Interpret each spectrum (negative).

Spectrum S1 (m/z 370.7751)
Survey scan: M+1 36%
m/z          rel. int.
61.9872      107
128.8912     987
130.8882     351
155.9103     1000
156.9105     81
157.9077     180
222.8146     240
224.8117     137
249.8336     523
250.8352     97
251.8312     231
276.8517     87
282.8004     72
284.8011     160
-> Reads as inorganic or metal-containing ion. Estimated probability 0.80. Eluted at 7.4 min. Energy setting: 40.

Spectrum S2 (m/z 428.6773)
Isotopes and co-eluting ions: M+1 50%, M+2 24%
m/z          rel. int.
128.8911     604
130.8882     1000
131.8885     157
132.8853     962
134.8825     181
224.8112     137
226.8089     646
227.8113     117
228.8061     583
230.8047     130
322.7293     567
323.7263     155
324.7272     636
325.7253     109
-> Reads as inorganic or metal-containing ion. Estimated probability 0.80. Eluted at 7.4 min. Energy setting: 40.

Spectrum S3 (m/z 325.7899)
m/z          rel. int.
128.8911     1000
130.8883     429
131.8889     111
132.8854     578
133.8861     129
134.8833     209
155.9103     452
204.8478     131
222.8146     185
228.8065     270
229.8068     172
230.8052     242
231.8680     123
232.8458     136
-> Reads as inorganic or metal-containing ion. Estimated probability 0.80. The spectrum may be mixed. Eluted at 7.4 min. Energy setting: 40.

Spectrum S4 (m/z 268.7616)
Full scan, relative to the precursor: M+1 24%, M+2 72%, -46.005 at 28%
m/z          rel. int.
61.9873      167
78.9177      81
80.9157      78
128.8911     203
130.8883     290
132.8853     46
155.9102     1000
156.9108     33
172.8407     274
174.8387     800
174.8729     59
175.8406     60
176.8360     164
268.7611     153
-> Reads as inorganic or metal-containing ion. Estimated probability 0.80. Eluted at 7.4 min. Energy setting: 40.

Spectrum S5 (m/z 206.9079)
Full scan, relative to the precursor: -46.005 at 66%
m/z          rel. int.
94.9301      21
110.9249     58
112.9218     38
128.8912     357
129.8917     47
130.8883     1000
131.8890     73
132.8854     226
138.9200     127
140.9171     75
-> Reads as inorganic or metal-containing ion. Estimated probability 0.80. Eluted at 7.4 min. Energy setting: 40.

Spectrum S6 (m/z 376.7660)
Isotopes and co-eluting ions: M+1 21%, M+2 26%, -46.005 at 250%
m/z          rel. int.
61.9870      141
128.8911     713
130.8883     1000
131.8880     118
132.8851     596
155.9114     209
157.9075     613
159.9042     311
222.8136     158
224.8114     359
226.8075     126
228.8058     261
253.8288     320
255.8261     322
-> Reads as inorganic or metal-containing ion. Estimated probability 0.80. Eluted at 7.4 min. Energy setting: 40.

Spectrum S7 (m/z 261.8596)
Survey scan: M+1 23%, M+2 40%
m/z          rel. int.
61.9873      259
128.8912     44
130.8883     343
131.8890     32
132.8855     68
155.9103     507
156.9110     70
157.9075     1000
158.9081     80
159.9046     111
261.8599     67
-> Reads as inorganic or metal-containing ion. Estimated probability 0.80. Eluted at 7.4 min. Energy setting: 40.

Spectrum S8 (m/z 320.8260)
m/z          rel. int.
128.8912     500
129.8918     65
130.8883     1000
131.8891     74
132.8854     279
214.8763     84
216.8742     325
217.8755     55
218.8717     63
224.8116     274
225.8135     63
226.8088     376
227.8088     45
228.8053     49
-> Reads as inorganic or metal-containing ion. Estimated probability 0.80. The spectrum may be mixed. Eluted at 7.4 min. Energy setting: 40.

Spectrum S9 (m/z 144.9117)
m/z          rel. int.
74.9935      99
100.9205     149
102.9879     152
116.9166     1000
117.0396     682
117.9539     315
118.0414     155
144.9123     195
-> Precursor loses CO to 116.9166, CO2 to 100.9205. No formula scored well. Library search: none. Eluted at 7.4 min. Energy setting: 40.

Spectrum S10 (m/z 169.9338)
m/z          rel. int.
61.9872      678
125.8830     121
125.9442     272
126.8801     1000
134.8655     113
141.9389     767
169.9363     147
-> Reads as inorganic or metal-containing ion. Estimated probability 0.65. Eluted at 7.4 min. Energy setting: 40.

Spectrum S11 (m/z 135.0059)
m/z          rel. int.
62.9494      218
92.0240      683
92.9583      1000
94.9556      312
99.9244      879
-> Reads as inorganic or metal-containing ion. Estimated probability 0.65. The spectrum may be mixed. Eluted at 7.4 min. Energy setting: 40.

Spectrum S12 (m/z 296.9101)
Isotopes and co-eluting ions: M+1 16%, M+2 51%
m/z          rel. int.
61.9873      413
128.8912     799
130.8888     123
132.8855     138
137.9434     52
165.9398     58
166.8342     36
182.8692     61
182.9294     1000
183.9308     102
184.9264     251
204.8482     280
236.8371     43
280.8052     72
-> Reads as inorganic or metal-containing ion. Estimated probability 0.80. Eluted at 7.5 min. Energy setting: 40.

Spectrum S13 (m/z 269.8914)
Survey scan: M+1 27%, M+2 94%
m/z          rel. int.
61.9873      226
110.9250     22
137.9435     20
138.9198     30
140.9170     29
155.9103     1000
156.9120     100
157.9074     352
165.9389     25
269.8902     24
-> Reads as inorganic or metal-containing ion. Estimated probability 0.80. Eluted at 7.5 min. Energy setting: 40.

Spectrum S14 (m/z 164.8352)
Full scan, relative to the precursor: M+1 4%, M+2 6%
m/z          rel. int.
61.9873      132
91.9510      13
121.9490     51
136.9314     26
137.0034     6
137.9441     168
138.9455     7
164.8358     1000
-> Reads as inorganic or metal-containing ion. Estimated probability 0.80. Eluted at 7.5 min. Energy setting: 40.

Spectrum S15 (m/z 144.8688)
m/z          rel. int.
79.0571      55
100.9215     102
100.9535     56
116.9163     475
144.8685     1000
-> Reads as inorganic or metal-containing ion. Estimated probability 0.65. Eluted at 7.6 min. Energy setting: 40.

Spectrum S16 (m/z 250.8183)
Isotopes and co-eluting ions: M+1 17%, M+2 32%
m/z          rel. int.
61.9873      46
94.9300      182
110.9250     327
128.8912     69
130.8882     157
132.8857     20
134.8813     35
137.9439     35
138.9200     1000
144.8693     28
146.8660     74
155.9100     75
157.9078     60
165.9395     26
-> Reads as inorganic or metal-containing ion. Estimated probability 0.65. Eluted at 7.6 min. Energy setting: 40.

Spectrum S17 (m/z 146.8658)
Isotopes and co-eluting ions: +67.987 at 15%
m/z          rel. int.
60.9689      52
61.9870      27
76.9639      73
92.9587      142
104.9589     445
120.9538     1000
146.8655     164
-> Reads as inorganic or metal-containing ion. Estimated probability 0.80. Eluted at 7.6 min. Energy setting: 40.

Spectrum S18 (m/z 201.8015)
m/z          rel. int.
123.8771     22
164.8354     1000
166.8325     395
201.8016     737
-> Reads as inorganic or metal-containing ion. Estimated probability 0.80. Eluted at 7.6 min. Energy setting: 40.

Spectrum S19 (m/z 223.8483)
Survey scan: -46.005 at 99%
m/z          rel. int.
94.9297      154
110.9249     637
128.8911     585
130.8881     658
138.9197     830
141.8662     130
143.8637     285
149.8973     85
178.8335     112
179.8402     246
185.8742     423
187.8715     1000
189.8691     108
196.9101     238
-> Reads as inorganic or metal-containing ion. Estimated probability 0.80. Eluted at 7.9 min. Energy setting: 40.

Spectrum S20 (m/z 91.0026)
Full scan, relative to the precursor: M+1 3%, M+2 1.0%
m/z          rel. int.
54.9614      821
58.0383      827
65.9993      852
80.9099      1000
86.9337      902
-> Reads as inorganic or metal-containing ion. Estimated probability 0.65. Eluted at 7.9 min. Energy setting: 40.

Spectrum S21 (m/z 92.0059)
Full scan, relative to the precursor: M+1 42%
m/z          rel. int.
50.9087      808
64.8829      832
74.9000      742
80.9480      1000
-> Reads as inorganic or metal-containing ion. Estimated probability 0.65. Eluted at 8.0 min. Energy setting: 40.

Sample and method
Species: Homo sapiens
Mass spectrometer: Thermo Orbitrap Exploris 120
Run details: material: whole blood; method: negative ion mode, C18; chromatography: Reversed phase; ACQUITY UPLC BEH C18 (100 x 2.1mm,1.7um)
Dataset: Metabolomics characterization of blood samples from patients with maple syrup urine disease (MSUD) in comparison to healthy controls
